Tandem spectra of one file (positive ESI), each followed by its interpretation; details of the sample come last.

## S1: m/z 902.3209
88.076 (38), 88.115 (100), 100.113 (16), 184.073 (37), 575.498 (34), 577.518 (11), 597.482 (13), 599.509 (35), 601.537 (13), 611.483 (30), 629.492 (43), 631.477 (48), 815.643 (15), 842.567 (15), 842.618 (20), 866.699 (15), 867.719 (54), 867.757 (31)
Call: Small ions: 100.113 C6H14N+, 88.076 C4H10NO+. Observed at 539 s.

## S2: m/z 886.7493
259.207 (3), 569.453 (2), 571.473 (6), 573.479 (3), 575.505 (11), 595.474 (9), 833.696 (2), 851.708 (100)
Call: Ion formula C55H100NO7+; adduct and structure open. This scan alone may not settle the call. Observed at 529 s.

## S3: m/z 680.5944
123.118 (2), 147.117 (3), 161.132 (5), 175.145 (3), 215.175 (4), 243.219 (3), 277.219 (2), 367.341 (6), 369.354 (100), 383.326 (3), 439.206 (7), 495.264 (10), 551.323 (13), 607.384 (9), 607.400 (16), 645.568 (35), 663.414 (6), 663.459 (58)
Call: Ion formula C45H78NO3+; adduct and structure open. This scan alone may not settle the call. Observed at 543 s.

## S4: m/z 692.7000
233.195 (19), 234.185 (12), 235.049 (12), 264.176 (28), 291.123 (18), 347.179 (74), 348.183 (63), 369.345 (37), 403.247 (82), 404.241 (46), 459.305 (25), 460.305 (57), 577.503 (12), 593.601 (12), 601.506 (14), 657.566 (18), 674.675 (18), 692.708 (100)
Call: No annotation. Observed at 541 s.

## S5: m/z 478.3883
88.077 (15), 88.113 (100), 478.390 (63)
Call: Ion formula probably C29H52NO4+. This scan alone may not settle the call. Observed at 570 s.

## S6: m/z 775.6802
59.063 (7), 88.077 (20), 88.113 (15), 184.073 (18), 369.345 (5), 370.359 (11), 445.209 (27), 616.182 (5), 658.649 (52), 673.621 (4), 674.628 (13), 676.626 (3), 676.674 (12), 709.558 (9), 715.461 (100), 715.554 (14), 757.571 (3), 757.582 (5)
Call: Small ions: 88.113 C5H14N+, 88.077 C4H10NO+. Observed at 533 s.

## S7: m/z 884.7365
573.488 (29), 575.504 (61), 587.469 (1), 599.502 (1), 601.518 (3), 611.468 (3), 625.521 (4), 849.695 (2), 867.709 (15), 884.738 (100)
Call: Ion formula probably C55H98NO7+. Observed at 570 s.
Annotated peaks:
  573.488 C37H65O4+
  575.504 C37H67O4+
  601.518 C39H69O4+
  611.468 C39H63O5+
  625.521 C41H69O4+
  867.709 C55H95O7+ loss of NH3
  884.738 C55H98NO7+ (precursor)

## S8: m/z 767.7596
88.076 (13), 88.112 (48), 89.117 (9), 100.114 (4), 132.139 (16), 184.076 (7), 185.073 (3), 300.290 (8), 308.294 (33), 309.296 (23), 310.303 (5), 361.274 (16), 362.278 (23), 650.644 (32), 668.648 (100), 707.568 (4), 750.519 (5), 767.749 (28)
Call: Small ions: 132.139 C7H18NO+, 88.112 C5H14N+, 88.076 C4H10NO+. Observed at 520 s.

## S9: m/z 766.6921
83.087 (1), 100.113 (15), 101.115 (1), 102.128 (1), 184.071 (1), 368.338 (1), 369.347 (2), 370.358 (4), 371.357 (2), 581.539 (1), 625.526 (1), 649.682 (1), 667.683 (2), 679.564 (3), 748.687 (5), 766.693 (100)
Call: Small ions: 102.128 C6H16N+, 100.113 C6H14N+. Observed at 546 s.

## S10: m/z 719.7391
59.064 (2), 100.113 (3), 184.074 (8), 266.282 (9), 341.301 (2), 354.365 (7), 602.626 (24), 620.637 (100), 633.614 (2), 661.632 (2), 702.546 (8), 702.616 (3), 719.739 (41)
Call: Formula candidates: C47H95N2O2+ (44% of fragment height). Observed at 528 s.

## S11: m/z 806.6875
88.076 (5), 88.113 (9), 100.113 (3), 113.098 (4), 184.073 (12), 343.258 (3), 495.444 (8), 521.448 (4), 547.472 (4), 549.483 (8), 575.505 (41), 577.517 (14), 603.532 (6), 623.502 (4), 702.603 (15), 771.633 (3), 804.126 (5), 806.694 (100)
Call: Small ions: 88.113 C5H14N+, 88.076 C4H10NO+. Observed at 554 s.

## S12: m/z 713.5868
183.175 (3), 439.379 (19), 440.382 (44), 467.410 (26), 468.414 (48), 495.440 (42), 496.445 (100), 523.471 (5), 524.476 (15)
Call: Ion formula probably C47H78NaO3+. This ion alone may not settle the call. Much of the strong signal is not assigned to this ion. Observed at 563 s.

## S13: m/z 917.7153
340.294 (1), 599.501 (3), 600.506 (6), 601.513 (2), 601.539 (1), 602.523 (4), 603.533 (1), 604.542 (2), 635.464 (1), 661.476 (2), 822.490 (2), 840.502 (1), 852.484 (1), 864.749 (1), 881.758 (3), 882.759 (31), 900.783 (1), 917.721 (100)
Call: Ion formula C57H98NaO7+; adduct and structure open. This ion alone may not settle the call. Observed at 550 s.

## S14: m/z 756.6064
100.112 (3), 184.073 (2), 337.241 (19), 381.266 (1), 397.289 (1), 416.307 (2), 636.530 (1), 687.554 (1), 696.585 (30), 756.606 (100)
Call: Mass differences fit C2H4O2 to 696.585. Small ions: 100.112 C6H14N+. Observed at 554 s.

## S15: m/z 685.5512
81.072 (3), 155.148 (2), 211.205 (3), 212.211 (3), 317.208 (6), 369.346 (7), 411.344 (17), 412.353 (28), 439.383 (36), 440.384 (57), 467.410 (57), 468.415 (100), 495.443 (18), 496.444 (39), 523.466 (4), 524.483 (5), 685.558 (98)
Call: Ion formula C45H74NaO3+; adduct and structure open. This ion alone may not settle the call. Much of the strong signal is not assigned to this ion. Observed at 543 s.

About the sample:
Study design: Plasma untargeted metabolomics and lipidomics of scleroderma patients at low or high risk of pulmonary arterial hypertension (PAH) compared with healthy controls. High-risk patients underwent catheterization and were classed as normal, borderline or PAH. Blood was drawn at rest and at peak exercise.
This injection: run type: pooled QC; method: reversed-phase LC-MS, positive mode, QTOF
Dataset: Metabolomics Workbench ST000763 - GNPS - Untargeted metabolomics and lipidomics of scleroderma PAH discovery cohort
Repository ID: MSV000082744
